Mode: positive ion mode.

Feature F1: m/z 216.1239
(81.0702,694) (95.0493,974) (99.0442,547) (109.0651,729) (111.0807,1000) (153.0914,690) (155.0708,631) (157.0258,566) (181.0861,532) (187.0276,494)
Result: Main product ions: 155.0708 C8H11O3+, 153.0914 C9H13O2+, 111.0807 C7H11O+, 109.0651 C7H9O+, 95.0493 C6H7O+, 81.0702 C6H9+. Tentative composition C10H18NO4+. Confidence 0.81. Eluted at 0.9 min.

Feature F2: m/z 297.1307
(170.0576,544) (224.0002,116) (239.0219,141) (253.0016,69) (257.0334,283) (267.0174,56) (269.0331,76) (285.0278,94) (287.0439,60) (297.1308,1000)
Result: Tentative composition C13H22NaO6+. Another ion of the same compound would help confirm this. Eluted at 0.9 min.

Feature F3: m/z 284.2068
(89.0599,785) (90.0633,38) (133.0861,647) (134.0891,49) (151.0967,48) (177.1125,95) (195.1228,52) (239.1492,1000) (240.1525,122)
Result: Tentatively 3,6,9,12,15-Pentaoxaheptadecan-1-ol, CCOCCOCCOCCOCCOCCO (C12H26O6, [M+NH4]+). Confidence 0.55. Eluted at 0.9 min.
Candidates for C12H26O6 [M+NH4]+, with the chance of each: 0.55 3,6,9,12,15-Pentaoxaheptadecan-1-ol, CCOCCOCCOCCOCCOCCO; 0.45 something else

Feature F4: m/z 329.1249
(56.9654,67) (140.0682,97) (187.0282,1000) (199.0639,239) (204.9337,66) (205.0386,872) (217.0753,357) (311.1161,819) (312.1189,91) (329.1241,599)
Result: Formula candidates: C16H17N4O4+ 0.55. If right, neutral C16H16N4O4, [M+H]+. Neutral losses: H2O to 311.1161. Eluted at 0.9 min.

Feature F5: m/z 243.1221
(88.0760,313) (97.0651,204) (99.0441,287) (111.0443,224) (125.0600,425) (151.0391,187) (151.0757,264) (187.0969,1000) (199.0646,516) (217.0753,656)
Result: Tentative composition C12H19O5+. This scan alone may not settle the call. Confidence 0.80. Eluted at 1.0 min.

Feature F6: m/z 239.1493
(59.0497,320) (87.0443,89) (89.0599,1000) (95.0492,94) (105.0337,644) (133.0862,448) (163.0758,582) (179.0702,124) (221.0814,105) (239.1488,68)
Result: Fragment formulas: 133.0862 C6H13O3+, 105.0337 C7H5O+, 89.0599 C4H9O2+, 59.0497 C3H7O+. [M+H]+ of C10H22O6; probably pentaethylene glycol, OCCOCCOCCOCCOCCO or a near isomer. Confidence 0.78. Eluted at 1.1 min.
Candidates for C10H22O6 [M+H]+, with the chance of each: 0.47 pentaethylene glycol, OCCOCCOCCOCCOCCO; 0.53 something else

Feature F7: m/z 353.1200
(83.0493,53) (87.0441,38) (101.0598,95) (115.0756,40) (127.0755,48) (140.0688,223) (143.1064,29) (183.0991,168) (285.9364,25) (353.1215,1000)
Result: Tentative composition C15H22NaO8+. This scan alone may not settle the call. Confidence 0.61. Eluted at 0.9 min.

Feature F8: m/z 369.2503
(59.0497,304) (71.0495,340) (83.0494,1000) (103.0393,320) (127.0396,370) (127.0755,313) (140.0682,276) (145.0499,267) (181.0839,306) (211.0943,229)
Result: Small ions: 127.0396 C6H7O3+, 103.0393 C4H7O3+, 59.0497 C3H7O+. Eluted at 1.0 min.

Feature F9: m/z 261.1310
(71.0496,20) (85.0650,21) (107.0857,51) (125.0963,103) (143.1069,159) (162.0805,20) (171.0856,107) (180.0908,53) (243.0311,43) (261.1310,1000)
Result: Tentatively pentaethylene glycol, OCCOCCOCCOCCOCCO (C10H22O6, [M+Na]+). Another ion of the same compound would help confirm this. Confidence 0.68. Eluted at 0.9 min.

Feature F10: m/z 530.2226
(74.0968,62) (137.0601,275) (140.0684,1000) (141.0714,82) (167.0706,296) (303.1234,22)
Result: Composition C24H36NO12+; not identified further. This scan alone may not settle the call. Some main peaks are unassigned, so the spectrum may be mixed. Eluted at 0.8 min.

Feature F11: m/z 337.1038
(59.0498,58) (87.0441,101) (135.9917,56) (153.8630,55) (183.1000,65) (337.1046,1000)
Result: Tentative composition C18H18NaO5+. This scan alone may not settle the call. Eluted at 1.0 min.

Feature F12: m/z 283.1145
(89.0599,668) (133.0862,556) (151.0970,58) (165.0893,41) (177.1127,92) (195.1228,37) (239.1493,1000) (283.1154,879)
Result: Main product ions: 177.1127 C8H17O4+, 151.0970 C6H15O4+, 133.0862 C6H13O3+, 89.0599 C4H9O2+. Tentative composition C12H20NaO6+. Confidence 0.52. Eluted at 0.9 min.

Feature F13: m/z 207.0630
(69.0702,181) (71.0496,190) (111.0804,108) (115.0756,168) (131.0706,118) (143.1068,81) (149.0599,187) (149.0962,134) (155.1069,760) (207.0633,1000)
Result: Tentative composition C9H12NaO4+. Eluted at 1.0 min.

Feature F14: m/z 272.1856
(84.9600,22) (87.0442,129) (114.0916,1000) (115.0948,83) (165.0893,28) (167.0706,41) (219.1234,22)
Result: C14H26NO4+; most likely C14H25NO4 as [M+H]+. No structure assigned. This scan alone may not settle the call. Confidence 0.79. Eluted at 1.0 min.

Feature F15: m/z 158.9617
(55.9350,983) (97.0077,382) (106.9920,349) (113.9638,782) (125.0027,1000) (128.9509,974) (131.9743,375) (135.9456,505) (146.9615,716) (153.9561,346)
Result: Reads as inorganic or metal-containing ion. Confidence 0.80. Eluted at 0.9 min.

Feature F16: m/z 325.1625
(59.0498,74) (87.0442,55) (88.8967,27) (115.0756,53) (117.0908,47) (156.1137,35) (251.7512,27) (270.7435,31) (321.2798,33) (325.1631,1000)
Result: Tentative composition C15H26NaO6+. This scan alone may not settle the call. Confidence 0.80. Eluted at 1.1 min.

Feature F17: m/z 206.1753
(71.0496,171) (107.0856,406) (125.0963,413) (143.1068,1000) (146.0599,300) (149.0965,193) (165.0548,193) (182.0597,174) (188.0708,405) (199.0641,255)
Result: C10H24NO3+; most likely C10H20O3 as [M+NH4]+. No structure assigned. Confidence 0.89. Eluted at 0.9 min.

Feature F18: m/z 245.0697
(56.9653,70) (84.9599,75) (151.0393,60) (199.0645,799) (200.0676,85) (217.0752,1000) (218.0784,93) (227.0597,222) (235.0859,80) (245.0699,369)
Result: Reads as metal adduct ion. Confidence 0.85. Eluted at 0.9 min.

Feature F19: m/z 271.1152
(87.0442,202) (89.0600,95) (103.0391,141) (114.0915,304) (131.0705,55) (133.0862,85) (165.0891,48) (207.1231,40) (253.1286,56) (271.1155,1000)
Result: C11H20NaO6+; most likely C11H20O6 as [M+Na]+. No structure assigned. This scan alone may not settle the call. Confidence 0.76. Eluted at 1.0 min.

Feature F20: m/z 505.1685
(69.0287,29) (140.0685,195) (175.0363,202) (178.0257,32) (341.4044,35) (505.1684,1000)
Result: Composition C23H30NaO11+; not identified further. This scan alone may not settle the call. Eluted at 0.9 min.

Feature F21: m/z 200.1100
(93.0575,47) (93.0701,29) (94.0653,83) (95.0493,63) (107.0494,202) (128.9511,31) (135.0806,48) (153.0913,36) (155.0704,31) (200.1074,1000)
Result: C13H14NO+; most likely C13H13NO as [M+H]+. No structure assigned. Confidence 0.73. Eluted at 1.0 min.

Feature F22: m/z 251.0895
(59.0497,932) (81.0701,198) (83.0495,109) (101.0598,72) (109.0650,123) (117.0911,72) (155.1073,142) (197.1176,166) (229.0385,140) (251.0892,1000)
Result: Tentative composition C11H16NaO5+. Confidence 0.61. Eluted at 1.0 min.

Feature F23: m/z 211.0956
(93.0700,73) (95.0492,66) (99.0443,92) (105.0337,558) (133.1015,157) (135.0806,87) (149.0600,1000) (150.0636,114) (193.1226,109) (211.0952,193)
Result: Peaks explained: 149.0600 C9H9O2+, 133.1015 C10H13+, 105.0337 C7H5O+. [M+H]+ of C11H14O4; a weak lead is 2-(2-Hydroxyethoxy)ethyl benzoate, O=C(OCCOCCO)c1ccccc1 or something close to it. Class: Benzene and substituted derivatives. Confidence 0.52. Eluted at 1.1 min.
Candidates for C11H14O4 [M+H]+, with the chance of each: 0.41 2-(2-Hydroxyethoxy)ethyl benzoate, O=C(OCCOCCO)c1ccccc1; 0.59 something else

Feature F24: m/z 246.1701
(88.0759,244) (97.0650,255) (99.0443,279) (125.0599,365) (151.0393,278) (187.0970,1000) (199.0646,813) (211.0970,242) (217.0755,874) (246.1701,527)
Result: Fragment formulas: 187.0970 C9H15O4+, 125.0599 C7H9O2+, 99.0443 C5H7O2+. C12H24NO4+; most likely C12H24NO4 as [M]+. No structure assigned. Confidence 0.76. Eluted at 1.0 min.
Candidates for C12H24NO4 [M]+, with the chance of each: 0.12 2-(6-carboxyhexanoyloxy)ethyl-trimethylazanium, C[N+](C)(C)CCOC(=O)CCCCCC(=O)O (in silico); 0.88 something else

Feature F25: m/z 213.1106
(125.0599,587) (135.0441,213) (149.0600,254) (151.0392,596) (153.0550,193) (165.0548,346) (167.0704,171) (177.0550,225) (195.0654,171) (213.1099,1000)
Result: Unknown. Eluted at 0.9 min.

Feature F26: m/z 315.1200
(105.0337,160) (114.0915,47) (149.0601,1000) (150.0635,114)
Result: Formula candidates: C13H19N2O7+ 0.12. Eluted at 1.0 min.

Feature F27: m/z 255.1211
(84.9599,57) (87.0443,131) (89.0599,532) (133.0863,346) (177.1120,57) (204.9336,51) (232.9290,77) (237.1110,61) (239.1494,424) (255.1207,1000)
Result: Tentative composition C11H20NaO5+. This scan alone may not settle the call. Confidence 0.62. Eluted at 1.0 min.

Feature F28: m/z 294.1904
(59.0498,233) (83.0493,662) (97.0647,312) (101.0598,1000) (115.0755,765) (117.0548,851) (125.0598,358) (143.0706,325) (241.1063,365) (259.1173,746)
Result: Formula candidates: C13H28NO6+ 0.37. Small ions: 117.0548 C5H9O3+, 59.0498 C3H7O+. Eluted at 0.8 min.

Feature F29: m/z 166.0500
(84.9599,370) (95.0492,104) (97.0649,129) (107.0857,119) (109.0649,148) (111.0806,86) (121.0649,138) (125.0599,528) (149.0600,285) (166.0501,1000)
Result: Tentative composition C8H8NO3+. Some main peaks are unassigned, so the spectrum may be mixed. Eluted at 0.9 min.

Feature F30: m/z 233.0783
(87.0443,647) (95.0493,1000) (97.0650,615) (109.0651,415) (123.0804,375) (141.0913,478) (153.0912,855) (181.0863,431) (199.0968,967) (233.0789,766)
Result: Tentative composition C11H14NaO4+. This scan alone may not settle the call. Confidence 0.87. Eluted at 0.9 min.

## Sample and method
Source: Homo sapiens
Acquired on: Q Exactive
Sample metadata: method: C18 reverse phase, positive ESI, Q Exactive; extract: ethanol-water (9:1); time: day 1; material: arm skin swab
MassIVE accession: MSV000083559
